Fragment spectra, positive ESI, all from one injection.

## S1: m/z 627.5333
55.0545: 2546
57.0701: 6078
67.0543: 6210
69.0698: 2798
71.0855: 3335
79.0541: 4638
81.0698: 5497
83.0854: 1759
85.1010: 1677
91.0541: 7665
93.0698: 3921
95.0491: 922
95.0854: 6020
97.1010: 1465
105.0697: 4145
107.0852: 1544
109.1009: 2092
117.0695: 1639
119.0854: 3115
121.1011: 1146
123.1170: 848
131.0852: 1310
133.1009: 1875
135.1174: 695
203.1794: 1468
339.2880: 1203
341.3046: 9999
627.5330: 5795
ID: Tentative composition C41H71O4+. (p = 0.51). Retention 5.6 min.
Peak assignments: 627.5330 precursor; 341.3046 C21H41O3+; 339.2880 C21H39O3+; 203.1794 C15H23+; 135.1174 C10H15+; 133.1009 C10H13+; 131.0852 C10H11+; 123.1170 C9H15+; 121.1011 C9H13+; 119.0854 C9H11+; 117.0695 C9H9+; 109.1009 C8H13+; 107.0852 C8H11+; 105.0697 C8H9+; 97.1010 C7H13+; 95.0854 C7H11+; 95.0491 C6H7O+; 93.0698 C7H9+; 91.0541 C7H7+; 85.1010 C6H13+; 83.0854 C6H11+; 81.0698 C6H9+; 79.0541 C6H7+; 71.0855 C5H11+; 69.0698 C5H9+; 67.0543 C5H7+; 57.0701 C4H9+; 55.0545 C4H7+

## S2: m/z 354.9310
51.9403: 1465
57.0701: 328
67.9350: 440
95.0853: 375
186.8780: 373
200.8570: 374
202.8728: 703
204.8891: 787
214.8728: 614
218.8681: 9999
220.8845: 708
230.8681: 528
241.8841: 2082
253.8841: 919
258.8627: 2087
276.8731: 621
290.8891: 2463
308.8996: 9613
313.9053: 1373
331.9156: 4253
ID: Likely inorganic or metal-containing ion. (p = 0.80). Retention 5.6 min.

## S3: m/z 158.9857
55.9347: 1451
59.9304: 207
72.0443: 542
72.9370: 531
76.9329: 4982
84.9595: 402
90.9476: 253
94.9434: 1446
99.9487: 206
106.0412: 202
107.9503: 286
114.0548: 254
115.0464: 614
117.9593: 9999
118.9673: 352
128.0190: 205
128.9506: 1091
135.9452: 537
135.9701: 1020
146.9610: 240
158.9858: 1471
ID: Likely chromium adduct ion: CrC3H6N3Na+. (p = 0.72). Retention 5.8 min.

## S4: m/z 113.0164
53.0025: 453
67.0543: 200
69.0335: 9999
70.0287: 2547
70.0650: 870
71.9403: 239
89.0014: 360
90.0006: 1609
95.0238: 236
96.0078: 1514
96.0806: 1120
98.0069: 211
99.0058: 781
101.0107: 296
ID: Not annotated. Retention 5.9 min.

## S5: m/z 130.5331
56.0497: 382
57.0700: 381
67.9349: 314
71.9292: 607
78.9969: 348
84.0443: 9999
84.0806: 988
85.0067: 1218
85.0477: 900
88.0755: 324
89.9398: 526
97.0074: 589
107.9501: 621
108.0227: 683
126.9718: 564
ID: No annotation. Retention 5.9 min.

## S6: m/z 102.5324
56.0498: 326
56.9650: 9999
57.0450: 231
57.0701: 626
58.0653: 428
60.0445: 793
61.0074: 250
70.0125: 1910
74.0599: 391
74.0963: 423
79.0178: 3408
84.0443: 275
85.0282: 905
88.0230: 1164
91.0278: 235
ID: No annotation. Retention 5.9 min.

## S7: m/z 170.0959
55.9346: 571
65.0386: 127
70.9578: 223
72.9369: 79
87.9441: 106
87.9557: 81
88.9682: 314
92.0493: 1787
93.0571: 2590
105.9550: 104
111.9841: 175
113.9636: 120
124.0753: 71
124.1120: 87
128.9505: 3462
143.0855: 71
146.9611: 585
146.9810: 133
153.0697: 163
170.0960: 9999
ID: Composition C12H12N+; not identified further. Retention 5.9 min.

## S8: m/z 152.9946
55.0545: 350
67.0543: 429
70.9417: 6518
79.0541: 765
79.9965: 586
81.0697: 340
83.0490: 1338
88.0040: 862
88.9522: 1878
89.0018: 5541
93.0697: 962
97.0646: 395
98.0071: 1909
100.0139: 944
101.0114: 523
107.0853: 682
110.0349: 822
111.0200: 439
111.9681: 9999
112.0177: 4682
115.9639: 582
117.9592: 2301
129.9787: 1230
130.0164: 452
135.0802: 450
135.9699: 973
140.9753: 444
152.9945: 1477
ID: Unassigned. Retention 5.9 min.

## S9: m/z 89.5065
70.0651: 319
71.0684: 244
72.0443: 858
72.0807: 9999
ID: No annotation. Retention 6.0 min.

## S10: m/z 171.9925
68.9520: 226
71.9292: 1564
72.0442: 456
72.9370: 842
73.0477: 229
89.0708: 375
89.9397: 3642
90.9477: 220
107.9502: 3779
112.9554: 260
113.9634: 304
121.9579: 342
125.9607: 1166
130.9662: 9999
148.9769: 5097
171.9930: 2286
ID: Likely inorganic or metal-containing ion. (p = 0.80). Retention 6.0 min.

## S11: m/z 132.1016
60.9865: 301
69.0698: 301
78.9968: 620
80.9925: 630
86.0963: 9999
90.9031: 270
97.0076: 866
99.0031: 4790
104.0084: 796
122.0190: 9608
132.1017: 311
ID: Likely formula C6H13NO2 ([M+H]+, ion C6H14NO2+). Much of the strong signal is not assigned to this ion. Retention 6.0 min.

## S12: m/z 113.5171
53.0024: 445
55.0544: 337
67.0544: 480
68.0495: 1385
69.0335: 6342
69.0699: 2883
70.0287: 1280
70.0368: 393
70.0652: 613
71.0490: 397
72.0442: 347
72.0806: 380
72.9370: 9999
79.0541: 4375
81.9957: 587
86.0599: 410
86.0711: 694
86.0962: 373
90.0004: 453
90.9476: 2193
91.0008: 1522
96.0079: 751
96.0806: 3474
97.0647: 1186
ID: No annotation. Retention 6.0 min.

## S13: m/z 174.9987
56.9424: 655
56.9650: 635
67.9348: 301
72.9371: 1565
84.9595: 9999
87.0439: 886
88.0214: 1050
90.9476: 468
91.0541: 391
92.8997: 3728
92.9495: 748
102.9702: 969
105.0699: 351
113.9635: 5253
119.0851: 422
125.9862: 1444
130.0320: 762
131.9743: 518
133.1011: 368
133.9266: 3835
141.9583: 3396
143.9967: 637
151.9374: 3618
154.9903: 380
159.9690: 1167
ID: Likely inorganic or metal-containing ion. (p = 0.80). Retention 6.0 min.

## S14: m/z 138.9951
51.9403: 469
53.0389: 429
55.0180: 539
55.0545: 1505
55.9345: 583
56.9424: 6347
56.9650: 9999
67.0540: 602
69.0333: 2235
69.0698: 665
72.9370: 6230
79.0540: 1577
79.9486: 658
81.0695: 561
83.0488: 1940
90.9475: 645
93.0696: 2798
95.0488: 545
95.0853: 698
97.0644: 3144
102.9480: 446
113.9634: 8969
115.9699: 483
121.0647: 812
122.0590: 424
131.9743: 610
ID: Likely inorganic or metal-containing ion. (p = 0.80). Retention 6.2 min.

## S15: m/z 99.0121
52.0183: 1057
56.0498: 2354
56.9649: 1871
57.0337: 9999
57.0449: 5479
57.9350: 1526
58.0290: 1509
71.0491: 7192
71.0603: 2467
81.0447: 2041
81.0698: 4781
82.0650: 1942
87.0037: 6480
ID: Losses from the precursor: C3H6 to 56.9649. By mass alone: 52.0183 C3H2N+. Retention 6.2 min.

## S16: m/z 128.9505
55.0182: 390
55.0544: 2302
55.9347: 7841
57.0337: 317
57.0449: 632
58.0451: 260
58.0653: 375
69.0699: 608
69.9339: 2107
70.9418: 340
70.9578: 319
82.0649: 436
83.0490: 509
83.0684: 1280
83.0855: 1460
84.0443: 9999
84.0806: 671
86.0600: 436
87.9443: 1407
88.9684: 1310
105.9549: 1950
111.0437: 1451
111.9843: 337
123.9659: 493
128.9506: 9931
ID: Tentative composition C2H3Cl2O2+. Much of the strong signal is not assigned to this ion. Retention 6.2 min.

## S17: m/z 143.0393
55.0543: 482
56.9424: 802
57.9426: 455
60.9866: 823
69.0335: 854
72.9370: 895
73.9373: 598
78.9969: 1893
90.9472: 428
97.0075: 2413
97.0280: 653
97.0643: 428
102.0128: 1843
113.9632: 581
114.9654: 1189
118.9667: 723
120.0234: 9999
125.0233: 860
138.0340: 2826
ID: By mass alone: 69.0335 C4H5O+. Retention 6.2 min.

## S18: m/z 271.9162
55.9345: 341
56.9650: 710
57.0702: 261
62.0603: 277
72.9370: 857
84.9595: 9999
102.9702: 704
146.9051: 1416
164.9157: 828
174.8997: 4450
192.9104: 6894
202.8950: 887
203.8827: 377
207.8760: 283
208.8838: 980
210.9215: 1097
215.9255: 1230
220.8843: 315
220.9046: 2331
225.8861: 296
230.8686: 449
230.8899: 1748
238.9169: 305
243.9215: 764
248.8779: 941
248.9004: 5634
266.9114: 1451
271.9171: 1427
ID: Likely inorganic or metal-containing ion. (p = 0.80). Retention 6.2 min.

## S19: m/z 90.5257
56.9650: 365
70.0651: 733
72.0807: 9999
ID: Not annotated. Retention 6.3 min.

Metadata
Acquired on: Q Exactive
Study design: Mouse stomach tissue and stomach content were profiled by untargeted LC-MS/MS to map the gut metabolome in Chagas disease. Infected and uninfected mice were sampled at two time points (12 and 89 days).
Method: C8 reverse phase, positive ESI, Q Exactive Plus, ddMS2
Run type: pooled QC
Dataset: Mice GIMap Stomach Positive
Accession: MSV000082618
